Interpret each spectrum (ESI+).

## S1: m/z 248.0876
246.1677 ... 7
189.0678 ... 13
188.0678 ... 31
187.0912 ... 10
180.0548 ... 6
171.0624 ... 3
170.0585 ... 13
147.0598 ... 8
146.0568 ... 100 C4H8N3O3+
145.0789 ... 7
144.0791 ... 27
143.0707 ... 15 C7H11O3+
142.0609 ... 7 C5H8N3O2+
137.0594 ... 7
136.0722 ... 18 C3H10N3O3+
132.0764 ... 4
130.0475 ... 43
129.0654 ... 4
120.0779 ... 6
118.0628 ... 33
117.0660 ... 4
115.0503 ... 4
114.0632 ... 3
109.0642 ... 5 C7H9O+
105.0467 ... 3
103.0561 ... 6
101.0683 ... 6
92.0569 ... 4
91.0535 ... 63 C7H7+
85.0278 ... 48 C4H5O2+
84.0439 ... 48 C4H6NO+
69.0448 ... 3
Result: Tentative composition C8H14N3O6+. The call may need more than this one scan. Observed at 1.6 min.
Chance of each structure for C8H13N3O6 [M+H]+: NC(=O)CC(NC(=O)CC(N)C(=O)O)C(=O)O, p=0.26 | aspartylasparagine, NC(=O)CC(NC(=O)C(N)CC(=O)O)C(=O)O, p=0.05 | Asn-Asp, NC(=O)CC(N)C(=O)NC(CC(=O)O)C(=O)O, p=0.03 | other, p=0.66

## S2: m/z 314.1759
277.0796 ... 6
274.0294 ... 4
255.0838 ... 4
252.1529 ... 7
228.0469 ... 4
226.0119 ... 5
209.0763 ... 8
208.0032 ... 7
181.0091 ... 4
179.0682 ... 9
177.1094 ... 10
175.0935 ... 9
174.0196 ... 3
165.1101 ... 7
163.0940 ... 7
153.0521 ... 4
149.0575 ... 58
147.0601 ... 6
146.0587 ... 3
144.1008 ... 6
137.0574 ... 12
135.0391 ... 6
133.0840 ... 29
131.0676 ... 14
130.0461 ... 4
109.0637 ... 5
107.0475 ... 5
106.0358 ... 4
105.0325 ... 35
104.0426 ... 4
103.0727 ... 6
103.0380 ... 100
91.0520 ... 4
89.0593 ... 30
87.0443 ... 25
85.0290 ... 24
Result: Fragments with one fitting formula: 89.0593 C4H9O2+, 87.0443 C4H7O2+, 85.0290 C4H5O2+. Possible markers: 89.0593 (polyethylene glycol unit). Formula: undetermined. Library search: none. Observed at 1.6 min.

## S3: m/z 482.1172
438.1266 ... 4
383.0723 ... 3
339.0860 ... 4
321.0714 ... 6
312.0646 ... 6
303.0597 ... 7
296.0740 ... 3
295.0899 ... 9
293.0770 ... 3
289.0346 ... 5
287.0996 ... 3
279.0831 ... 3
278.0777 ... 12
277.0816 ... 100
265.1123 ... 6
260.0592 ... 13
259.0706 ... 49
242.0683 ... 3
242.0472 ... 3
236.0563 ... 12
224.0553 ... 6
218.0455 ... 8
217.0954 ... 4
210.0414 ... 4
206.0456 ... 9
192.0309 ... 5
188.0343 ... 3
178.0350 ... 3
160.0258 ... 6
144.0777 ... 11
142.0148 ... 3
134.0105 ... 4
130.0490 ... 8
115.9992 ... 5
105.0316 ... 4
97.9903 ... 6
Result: Likely calcium adduct ion: CaC13H31N2O12Cl+. Observed at 1.6 min.

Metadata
Source: Homo sapiens
MS platform: impact
Preparation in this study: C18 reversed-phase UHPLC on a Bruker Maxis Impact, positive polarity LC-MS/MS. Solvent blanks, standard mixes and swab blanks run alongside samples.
Method: C18 RP-UHPLC, positive mode, Bruker Maxis Impact
Clinical group: non-type 1 diabetes
Material: Urine
Project: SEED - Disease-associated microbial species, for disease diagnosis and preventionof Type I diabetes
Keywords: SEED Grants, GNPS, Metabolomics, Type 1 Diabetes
